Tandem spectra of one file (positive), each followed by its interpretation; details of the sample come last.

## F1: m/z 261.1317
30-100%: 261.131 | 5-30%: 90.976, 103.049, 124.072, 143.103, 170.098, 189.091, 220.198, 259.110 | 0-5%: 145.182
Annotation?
By mass alone: 103.049 C3H7N2O2+. RT = 551 s

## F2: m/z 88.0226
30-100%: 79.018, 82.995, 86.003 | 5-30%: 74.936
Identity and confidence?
Ion formula C3H6NS+; adduct and structure open. This scan alone may not settle the call. Some main peaks are unassigned, so the spectrum may be mixed. RT = 600 s

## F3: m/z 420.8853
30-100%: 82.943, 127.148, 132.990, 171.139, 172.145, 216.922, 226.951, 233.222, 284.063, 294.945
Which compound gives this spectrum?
By mass alone: 127.148 C9H19+. RT = 558 s

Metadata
Organism: Pan troglodytes
Acquired on: maXis
Preparation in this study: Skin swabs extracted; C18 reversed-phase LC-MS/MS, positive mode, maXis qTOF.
Study design: Skin swabs from Hadza people and from chimpanzees, plus environmental items such as repellents, were profiled by untargeted LC-MS/MS. The design compares skin of different body sites and species against control blanks.
Sample: method: C18 reversed-phase, positive mode, maXis; material: skin swab
Title: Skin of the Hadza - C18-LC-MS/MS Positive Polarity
